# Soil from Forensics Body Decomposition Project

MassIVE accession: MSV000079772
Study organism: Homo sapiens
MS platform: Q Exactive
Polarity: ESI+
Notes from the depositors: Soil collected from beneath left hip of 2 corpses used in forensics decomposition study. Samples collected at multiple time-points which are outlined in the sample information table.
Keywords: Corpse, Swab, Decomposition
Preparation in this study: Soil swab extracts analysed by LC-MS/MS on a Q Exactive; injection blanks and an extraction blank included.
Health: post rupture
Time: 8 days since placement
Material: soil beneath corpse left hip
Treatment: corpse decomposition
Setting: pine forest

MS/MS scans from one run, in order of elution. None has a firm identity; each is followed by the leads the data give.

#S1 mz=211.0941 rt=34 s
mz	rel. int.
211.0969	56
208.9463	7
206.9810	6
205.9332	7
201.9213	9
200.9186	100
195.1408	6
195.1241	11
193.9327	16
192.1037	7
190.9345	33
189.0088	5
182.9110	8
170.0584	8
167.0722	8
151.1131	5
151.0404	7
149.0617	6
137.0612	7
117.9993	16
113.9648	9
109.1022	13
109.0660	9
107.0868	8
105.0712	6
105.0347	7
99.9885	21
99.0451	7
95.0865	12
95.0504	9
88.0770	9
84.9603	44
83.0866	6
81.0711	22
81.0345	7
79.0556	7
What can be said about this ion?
Small ions: 109.1022 C8H13+, 95.0865 C7H11+.

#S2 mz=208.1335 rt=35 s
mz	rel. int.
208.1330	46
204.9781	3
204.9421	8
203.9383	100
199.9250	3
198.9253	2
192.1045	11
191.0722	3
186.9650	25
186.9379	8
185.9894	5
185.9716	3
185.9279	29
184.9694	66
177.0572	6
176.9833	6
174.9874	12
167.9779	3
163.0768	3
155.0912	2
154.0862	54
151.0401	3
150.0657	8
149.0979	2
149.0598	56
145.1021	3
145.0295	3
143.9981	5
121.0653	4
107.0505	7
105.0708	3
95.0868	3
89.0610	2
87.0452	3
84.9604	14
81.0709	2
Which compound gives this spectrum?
Ion formula probably C12H18NO2+. Much of the strong signal is not assigned to this ion.

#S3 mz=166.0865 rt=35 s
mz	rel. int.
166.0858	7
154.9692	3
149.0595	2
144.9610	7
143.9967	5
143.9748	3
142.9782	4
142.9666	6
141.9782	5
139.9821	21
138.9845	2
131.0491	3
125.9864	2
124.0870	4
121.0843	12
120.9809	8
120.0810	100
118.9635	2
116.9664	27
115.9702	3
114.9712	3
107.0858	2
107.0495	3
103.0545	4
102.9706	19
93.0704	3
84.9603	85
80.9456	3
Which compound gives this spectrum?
Tentatively Phenylalanine, NC(Cc1ccccc1)C(=O)O or a related isomer (C9H11NO2, [M+H]+). Much of the strong signal is not assigned to this ion.

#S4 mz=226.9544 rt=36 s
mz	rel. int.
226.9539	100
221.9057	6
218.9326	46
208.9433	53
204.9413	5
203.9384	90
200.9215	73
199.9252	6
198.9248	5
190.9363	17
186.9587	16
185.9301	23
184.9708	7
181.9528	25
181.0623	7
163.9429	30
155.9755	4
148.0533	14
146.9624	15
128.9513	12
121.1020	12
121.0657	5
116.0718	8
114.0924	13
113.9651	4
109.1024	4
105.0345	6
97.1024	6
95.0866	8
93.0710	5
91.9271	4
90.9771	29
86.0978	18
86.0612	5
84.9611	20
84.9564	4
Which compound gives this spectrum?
Reads as inorganic or metal-containing ion.

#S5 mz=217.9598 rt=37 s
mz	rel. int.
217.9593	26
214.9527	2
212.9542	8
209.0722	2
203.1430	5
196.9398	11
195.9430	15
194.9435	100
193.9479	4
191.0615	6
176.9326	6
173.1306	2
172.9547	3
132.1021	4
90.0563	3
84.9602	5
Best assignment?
Reads as inorganic or metal-containing ion.

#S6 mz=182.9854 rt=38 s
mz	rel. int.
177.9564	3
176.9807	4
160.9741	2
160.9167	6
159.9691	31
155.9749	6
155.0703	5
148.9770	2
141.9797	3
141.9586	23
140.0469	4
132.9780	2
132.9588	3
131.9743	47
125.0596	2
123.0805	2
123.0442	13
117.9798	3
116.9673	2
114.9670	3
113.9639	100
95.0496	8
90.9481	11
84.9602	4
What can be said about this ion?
Reads as inorganic or metal-containing ion.

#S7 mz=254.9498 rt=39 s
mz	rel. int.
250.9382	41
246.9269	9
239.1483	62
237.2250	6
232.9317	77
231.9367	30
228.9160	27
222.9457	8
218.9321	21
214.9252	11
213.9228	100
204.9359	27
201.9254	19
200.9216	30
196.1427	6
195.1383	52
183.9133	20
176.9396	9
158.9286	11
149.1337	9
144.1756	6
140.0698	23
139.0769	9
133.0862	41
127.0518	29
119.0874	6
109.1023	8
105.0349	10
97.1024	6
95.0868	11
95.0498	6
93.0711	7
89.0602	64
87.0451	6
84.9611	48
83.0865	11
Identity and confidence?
Reads as inorganic or metal-containing ion.

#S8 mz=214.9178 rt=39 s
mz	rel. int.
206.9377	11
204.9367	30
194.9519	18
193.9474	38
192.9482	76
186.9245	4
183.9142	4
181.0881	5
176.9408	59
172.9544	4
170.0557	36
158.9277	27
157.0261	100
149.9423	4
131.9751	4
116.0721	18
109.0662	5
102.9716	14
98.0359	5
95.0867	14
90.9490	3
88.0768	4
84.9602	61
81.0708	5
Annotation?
Reads as inorganic or metal-containing ion.

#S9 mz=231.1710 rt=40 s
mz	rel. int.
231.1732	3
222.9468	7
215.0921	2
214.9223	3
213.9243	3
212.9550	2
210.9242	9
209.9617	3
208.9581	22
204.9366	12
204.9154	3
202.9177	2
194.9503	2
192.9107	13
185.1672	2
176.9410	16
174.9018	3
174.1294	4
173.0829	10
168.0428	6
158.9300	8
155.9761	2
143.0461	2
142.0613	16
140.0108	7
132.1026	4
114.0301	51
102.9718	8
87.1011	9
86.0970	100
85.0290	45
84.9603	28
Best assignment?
Likely formula C11H22N2O3 ([M+H]+, ion C11H23N2O3+).

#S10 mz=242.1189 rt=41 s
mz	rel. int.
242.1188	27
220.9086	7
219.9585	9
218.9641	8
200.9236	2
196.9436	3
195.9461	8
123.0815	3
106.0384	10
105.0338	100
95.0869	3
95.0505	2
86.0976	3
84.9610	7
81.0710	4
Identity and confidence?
Ion formula probably C15H16NO2+. A better scan would help confirm this.
Peaks:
- 242.1188 C15H16NO2+ precursor
- 105.0338 C7H5O+

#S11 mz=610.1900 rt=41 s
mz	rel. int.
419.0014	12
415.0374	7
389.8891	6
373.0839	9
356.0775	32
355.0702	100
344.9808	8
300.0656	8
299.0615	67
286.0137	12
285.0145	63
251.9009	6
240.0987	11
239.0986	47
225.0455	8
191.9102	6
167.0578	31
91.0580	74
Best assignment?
Reads as siloxane background ion.

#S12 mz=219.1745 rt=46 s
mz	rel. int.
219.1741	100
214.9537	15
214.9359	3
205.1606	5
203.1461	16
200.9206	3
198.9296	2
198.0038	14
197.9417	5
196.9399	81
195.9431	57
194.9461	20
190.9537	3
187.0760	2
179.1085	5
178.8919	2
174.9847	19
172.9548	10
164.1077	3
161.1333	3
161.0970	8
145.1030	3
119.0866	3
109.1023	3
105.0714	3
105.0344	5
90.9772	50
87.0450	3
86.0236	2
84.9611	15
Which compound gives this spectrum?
Ion formula probably C15H23O+. This spectrum alone may not be enough to confirm it. Much of the strong signal is not assigned to this ion.

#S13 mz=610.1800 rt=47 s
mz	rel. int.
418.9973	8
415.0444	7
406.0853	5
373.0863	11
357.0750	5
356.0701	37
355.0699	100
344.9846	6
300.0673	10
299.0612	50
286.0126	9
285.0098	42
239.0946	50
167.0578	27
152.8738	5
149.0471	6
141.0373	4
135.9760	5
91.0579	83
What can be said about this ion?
Reads as siloxane background ion.

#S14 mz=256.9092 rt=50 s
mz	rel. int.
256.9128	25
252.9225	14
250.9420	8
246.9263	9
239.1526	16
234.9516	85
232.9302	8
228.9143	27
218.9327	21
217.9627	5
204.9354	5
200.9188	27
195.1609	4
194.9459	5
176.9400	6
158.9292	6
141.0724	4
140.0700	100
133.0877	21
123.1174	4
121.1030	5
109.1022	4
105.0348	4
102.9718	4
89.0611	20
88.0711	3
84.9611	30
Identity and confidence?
Reads as inorganic or metal-containing ion.

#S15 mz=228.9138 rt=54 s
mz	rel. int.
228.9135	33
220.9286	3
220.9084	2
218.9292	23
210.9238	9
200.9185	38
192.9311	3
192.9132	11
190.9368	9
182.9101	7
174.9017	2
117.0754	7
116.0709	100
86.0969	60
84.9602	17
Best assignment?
Reads as inorganic or metal-containing ion.

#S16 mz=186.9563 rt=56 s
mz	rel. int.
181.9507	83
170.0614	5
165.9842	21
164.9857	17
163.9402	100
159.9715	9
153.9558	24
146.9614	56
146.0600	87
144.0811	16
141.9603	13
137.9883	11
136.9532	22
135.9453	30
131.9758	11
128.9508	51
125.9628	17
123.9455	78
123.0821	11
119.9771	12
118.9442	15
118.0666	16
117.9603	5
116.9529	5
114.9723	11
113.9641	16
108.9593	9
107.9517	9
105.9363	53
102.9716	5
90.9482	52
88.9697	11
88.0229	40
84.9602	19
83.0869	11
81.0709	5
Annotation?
Reads as inorganic or metal-containing ion.
